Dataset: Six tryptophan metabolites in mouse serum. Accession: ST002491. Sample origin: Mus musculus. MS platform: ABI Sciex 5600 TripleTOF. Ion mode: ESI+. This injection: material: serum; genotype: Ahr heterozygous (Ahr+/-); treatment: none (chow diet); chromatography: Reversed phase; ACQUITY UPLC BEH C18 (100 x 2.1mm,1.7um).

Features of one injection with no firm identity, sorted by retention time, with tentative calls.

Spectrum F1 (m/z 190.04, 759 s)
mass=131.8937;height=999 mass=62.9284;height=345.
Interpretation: Reads as inorganic or metal-containing ion. A better scan would help confirm this.

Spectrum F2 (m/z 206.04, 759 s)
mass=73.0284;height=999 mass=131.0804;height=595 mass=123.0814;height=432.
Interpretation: Reads as inorganic or metal-containing ion. A better scan would help confirm this.

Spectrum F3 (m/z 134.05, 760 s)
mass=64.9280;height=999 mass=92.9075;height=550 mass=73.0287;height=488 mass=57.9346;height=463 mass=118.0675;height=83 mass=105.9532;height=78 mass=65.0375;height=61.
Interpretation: Reads as inorganic or metal-containing ion. A better scan would help confirm this.

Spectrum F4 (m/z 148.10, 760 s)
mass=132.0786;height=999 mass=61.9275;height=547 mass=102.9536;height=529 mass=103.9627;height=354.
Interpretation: Reads as inorganic or metal-containing ion. A better scan would help confirm this.

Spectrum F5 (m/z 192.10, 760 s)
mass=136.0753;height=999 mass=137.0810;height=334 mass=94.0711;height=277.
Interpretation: Reads as inorganic or metal-containing ion. A better scan would help confirm this.

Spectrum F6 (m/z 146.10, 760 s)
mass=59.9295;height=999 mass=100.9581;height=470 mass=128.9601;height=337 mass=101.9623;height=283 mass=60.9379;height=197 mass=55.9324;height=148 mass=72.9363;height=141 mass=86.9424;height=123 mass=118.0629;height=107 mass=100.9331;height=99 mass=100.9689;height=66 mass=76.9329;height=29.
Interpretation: Reads as inorganic or metal-containing ion.

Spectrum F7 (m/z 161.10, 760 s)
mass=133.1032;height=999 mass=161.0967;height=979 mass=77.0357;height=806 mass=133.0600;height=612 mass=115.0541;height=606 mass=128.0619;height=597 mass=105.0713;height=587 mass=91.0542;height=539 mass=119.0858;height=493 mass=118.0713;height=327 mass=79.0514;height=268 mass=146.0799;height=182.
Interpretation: Unassigned.

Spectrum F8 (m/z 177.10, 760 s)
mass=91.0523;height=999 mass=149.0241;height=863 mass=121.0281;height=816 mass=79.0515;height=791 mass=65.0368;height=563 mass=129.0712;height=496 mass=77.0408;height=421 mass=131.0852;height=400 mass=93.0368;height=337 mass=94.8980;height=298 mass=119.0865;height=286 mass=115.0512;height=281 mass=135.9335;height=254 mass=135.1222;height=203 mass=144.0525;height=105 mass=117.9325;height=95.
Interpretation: Reads as inorganic or metal-containing ion. A better scan would help confirm this.

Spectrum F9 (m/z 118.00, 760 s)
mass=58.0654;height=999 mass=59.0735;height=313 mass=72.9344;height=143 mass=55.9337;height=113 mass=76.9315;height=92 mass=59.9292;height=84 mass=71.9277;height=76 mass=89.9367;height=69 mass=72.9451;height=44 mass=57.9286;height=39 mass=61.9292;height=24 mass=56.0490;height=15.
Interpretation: Reads as inorganic or metal-containing ion. A better scan would help confirm this.

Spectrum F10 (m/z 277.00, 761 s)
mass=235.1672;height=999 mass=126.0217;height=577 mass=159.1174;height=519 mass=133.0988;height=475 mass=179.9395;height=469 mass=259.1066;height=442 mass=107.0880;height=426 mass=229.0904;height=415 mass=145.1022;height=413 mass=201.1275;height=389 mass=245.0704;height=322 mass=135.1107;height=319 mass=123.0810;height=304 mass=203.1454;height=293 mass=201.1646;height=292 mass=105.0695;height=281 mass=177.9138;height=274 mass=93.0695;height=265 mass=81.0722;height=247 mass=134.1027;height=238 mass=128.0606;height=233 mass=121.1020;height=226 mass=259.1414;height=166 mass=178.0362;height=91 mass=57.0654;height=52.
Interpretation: Small ions: 93.0695 C7H9+.

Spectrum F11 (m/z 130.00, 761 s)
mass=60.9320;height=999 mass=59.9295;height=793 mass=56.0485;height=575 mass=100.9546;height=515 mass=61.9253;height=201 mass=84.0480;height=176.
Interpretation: Reads as inorganic or metal-containing ion.

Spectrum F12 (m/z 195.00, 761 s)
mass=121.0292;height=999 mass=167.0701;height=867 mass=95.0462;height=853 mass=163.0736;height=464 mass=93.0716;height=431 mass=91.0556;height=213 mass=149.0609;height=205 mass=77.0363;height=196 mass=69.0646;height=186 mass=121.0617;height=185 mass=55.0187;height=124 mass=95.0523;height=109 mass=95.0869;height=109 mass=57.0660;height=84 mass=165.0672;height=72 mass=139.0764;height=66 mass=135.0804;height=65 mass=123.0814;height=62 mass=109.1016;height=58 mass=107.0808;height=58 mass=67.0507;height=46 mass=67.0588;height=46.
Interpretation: Unassigned.

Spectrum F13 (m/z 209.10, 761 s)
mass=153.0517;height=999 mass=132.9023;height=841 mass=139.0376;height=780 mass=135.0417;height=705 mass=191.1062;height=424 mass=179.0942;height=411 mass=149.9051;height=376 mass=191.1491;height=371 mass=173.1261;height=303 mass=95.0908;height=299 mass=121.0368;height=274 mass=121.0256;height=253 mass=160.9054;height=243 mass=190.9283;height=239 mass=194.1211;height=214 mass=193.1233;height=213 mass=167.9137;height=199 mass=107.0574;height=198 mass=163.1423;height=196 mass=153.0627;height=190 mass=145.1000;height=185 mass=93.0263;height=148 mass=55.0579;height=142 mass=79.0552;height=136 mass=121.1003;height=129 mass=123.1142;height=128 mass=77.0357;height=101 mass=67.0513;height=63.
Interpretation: Reads as inorganic or metal-containing ion. A better scan would help confirm this.

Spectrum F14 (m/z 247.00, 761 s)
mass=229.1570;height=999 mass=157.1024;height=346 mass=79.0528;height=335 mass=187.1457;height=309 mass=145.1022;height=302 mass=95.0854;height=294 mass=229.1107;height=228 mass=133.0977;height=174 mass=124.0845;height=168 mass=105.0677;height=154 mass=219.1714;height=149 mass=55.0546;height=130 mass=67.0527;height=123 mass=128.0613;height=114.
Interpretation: Small ions: 55.0546 C4H7+.

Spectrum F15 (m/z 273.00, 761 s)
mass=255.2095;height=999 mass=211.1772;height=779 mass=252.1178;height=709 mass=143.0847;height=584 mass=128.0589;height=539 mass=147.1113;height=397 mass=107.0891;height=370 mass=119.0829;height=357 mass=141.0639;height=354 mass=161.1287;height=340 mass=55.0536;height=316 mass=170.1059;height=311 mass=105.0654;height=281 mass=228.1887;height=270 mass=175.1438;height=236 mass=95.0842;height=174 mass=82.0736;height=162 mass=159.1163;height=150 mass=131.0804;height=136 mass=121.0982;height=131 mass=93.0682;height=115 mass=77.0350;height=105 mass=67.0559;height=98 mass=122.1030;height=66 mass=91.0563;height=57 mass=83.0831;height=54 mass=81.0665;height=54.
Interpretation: Small ions: 105.0654 C3H9N2O2+.

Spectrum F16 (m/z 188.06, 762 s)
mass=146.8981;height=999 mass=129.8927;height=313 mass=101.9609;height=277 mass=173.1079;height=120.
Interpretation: Reads as inorganic or metal-containing ion. A better scan would help confirm this.

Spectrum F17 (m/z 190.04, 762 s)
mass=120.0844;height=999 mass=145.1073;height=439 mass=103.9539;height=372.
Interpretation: Reads as inorganic or metal-containing ion. A better scan would help confirm this.

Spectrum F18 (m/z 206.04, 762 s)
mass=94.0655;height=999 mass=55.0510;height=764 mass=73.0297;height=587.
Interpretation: Reads as inorganic or metal-containing ion. A better scan would help confirm this.

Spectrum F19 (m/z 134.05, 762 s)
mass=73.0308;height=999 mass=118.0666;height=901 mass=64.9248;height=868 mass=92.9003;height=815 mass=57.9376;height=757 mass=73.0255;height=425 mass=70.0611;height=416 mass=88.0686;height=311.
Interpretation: Reads as inorganic or metal-containing ion. A better scan would help confirm this.
